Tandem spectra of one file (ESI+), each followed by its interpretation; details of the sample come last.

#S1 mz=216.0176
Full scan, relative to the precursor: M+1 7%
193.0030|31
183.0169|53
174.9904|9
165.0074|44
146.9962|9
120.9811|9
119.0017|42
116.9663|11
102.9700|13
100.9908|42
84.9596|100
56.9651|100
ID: Reads as calcium adduct ion (CaC6H10NO5+). (p = 0.93). Observed at 1.2 min. Collision energy 40.

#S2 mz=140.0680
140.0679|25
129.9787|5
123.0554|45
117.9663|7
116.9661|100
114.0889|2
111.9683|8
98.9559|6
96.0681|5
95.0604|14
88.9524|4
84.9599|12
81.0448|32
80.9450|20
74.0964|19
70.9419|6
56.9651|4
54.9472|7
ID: Likely inorganic or metal-containing ion. This scan alone may not settle the call. (p = 0.78) The spectrum may be mixed. Observed at 1.6 min. Collision energy 40.

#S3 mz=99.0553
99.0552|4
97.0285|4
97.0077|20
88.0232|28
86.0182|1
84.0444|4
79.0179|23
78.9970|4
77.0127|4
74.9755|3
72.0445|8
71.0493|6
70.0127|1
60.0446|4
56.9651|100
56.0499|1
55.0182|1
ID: Best ion formula, uncertain: C4H7N2O+. The call may need more than this one scan. Much of the strong signal is not assigned to this ion. The spectrum may be mixed. Observed at 1.8 min. Collision energy 40.

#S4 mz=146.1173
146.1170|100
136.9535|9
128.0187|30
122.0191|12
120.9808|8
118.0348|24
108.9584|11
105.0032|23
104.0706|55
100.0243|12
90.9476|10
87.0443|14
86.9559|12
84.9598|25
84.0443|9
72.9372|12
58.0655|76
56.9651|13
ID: The ion is C7H16NO2+. The spectrum may be mixed. Observed at 1.7 min. Collision energy 40.

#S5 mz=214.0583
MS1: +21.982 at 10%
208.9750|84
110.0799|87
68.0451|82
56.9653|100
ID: Best ion formula, uncertain: C6H13KN3O3+. Another ion of the same compound would help confirm this. Much of the strong signal is not assigned to this ion. Observed at 0.8 min. Collision energy 40.

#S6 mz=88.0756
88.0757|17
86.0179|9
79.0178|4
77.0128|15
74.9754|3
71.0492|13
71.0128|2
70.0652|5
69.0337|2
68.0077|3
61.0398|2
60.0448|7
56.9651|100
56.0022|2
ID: Assigned ions: 71.0492 C4H7O+, 70.0652 C4H8N+, 60.0448 C2H6NO+. Best ion formula, uncertain: C4H10NO+. Possibly formed in the source. Much of the strong signal is not assigned to this ion. The spectrum may be mixed. Observed at 0.9 min. Collision energy 40.

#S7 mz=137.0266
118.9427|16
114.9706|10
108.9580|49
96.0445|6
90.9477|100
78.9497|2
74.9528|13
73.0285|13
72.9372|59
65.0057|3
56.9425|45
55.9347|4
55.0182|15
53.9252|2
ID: Likely inorganic or metal-containing ion. (p = 0.65) The spectrum may be mixed. Observed at 1.6 min. Collision energy 40.

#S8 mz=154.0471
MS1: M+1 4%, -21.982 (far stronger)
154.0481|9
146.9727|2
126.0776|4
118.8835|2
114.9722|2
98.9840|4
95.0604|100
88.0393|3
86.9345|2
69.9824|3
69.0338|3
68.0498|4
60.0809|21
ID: Best ion formula, uncertain: C5H9NNaO3+. Another ion of the same compound would help confirm this. Much of the strong signal is not assigned to this ion. Observed at 0.8 min. Collision energy 40.

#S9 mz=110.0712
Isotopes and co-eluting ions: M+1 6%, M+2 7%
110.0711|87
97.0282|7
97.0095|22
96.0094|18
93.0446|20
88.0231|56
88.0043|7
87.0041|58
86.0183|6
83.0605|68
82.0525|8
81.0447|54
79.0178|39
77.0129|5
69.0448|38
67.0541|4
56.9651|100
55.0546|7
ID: Fragments: 93.0446 C5H5N2+, 83.0605 C4H7N2+, 81.0447 C4H5N2+, 69.0448 C3H5N2+, 55.0546 C4H7+. Best ion formula, uncertain: C5H8N3+. Possibly formed in the source. Observed at 1.2 min. Collision energy 40.

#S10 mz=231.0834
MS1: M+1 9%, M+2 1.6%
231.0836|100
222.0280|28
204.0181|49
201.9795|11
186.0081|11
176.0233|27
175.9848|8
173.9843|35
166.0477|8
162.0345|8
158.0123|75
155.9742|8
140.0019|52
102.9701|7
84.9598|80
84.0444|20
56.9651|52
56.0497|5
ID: Unassigned. Observed at 1.8 min. Collision energy 40.

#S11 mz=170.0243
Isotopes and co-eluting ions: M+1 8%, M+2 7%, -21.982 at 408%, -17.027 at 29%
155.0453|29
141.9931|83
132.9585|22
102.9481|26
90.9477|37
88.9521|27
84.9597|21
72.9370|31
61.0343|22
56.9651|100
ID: Likely inorganic or metal-containing ion. (p = 0.65). Observed at 1.4 min. Collision energy 40.

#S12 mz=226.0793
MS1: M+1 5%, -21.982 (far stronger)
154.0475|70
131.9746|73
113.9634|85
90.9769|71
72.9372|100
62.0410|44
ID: The ion is C7H13N3NaO4+. Another ion of the same compound would help confirm this. Much of the strong signal is not assigned to this ion. Observed at 1.9 min. Collision energy 40.

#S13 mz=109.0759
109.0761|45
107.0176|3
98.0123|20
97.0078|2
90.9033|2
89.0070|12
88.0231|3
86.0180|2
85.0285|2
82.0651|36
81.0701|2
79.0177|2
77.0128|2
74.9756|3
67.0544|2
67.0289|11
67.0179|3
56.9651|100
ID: Fragment formulas: 82.0651 C5H8N+, 67.0289 C3H3N2+. Best ion formula, uncertain: C6H9N2+. Possibly formed in the source. Much of the strong signal is not assigned to this ion. The spectrum may be mixed. Observed at 2.0 min. Collision energy 40.

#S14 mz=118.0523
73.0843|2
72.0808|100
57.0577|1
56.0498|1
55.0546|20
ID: No confident match or formula. The spectrum may be mixed. Observed at 1.1 min. Collision energy 40.

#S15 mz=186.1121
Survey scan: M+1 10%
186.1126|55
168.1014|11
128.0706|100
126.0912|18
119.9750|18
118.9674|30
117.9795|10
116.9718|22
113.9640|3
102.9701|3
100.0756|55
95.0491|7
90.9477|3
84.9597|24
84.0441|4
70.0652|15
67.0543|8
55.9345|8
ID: Likely formula C9H15NO3 ([M+H]+, ion C9H16NO3+). The call may need more than this one scan. (p = 0.70). Observed at 1.5 min. Collision energy 40.
Possible structures for C9H15NO3 [M+H]+ (probability): CC(=O)CCN1CCCC1C(=O)O (in silico) (0.13); not listed (0.87)

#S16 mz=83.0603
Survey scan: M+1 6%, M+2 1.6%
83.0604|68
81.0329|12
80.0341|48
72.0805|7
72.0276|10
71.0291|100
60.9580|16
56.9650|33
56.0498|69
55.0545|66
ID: The ion is C4H7N2+. This scan alone may not settle the call. Observed at 1.4 min. Collision energy 40.

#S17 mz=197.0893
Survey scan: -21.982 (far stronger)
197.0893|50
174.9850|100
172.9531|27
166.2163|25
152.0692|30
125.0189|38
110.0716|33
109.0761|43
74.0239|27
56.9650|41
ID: Best ion formula, uncertain: C7H14N2NaO3+. Another ion of the same compound would help confirm this. Much of the strong signal is not assigned to this ion. Observed at 1.1 min. Collision energy 40.

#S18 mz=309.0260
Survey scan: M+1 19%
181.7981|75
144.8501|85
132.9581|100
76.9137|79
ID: Likely inorganic or metal-containing ion. (p = 0.65). Observed at 1.8 min. Collision energy 40.

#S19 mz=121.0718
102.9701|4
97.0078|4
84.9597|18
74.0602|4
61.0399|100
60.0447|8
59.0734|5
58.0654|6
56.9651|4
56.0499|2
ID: The ion is C2H9N4O2+. This scan alone may not settle the call. (p = 0.97). Observed at 0.8 min. Collision energy 40.

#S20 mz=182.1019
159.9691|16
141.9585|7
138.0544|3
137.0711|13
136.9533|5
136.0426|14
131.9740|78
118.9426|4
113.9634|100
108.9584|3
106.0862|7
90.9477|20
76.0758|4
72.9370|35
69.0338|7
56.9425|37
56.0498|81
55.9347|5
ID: Best ion formula, uncertain: C6H16NO5+. Much of the strong signal is not assigned to this ion. The spectrum may be mixed. Observed at 0.9 min. Collision energy 40.

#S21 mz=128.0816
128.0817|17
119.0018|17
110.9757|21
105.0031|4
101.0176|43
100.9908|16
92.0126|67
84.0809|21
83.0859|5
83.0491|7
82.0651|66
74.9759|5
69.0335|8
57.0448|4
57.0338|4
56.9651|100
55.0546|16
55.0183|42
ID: Best ion formula, uncertain: C5H10N3O+. Another ion of the same compound would help confirm this. Much of the strong signal is not assigned to this ion. The spectrum may be mixed. Observed at 1.2 min. Collision energy 40.

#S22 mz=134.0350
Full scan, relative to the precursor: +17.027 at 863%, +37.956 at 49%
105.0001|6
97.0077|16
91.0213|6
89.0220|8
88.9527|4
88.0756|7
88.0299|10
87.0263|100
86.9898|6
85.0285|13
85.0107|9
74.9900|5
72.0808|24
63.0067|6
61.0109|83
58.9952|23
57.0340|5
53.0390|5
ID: Likely formula C5H8O2S ([M+H]+, ion C5H9O2S+). What was isolated is the M+1 isotope of that ion. (p = 0.87). Observed at 1.4 min. Collision energy 40.

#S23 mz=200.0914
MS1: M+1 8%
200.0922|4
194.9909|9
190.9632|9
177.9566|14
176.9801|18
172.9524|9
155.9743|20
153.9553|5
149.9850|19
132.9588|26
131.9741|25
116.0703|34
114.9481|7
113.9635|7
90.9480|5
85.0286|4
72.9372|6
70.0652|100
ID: Best ion formula, uncertain: C9H14NO4+. The call may need more than this one scan. (p = 0.84). Observed at 1.9 min. Collision energy 40.
Possible structures for C9H13NO4 [M+H]+ (probability): 1-(3-oxobutanoyl)pyrrolidine-2-carboxylic acid, CC(=O)CC(=O)N1CCCC1C(=O)O (in silico) (0.10); 1-(4-oxobutanoyl)pyrrolidine-2-carboxylic acid, O=CCCC(=O)N1CCCC1C(=O)O (0.05); (2-oxo-2-pyrrolidin-2-ylacetyl) propanoate, CCC(=O)OC(=O)C(=O)C1CCCN1 (0.04); not listed (0.81)

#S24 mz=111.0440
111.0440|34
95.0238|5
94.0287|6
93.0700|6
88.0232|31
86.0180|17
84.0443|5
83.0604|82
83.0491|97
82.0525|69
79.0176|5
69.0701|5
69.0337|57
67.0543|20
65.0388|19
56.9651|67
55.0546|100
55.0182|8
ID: The ion is C6H7O2+. This scan alone may not settle the call. (p = 0.96). Observed at 0.8 min. Collision energy 40.
Possible structures (probability): 4-hydroxy-3-methoxycyclopent-2-en-1-one, COC1=CC(=O)CC1O as [M+H-H2O]+ (0.18); Hydroquinone, Oc1ccc(O)cc1 as [M+H]+ (0.06); not listed (0.76)

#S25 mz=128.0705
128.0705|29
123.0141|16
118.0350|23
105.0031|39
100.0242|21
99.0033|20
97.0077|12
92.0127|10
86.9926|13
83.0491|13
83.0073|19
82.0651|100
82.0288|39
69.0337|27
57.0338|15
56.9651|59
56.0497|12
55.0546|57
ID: Best ion formula, uncertain: C6H10NO2+. (p = 0.89) The spectrum may be mixed. Observed at 1.1 min. Collision energy 40.

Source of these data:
Sample origin: Canis lupus familiaris
Mass spectrometer: Thermo Q Exactive Orbitrap
Material: serum
This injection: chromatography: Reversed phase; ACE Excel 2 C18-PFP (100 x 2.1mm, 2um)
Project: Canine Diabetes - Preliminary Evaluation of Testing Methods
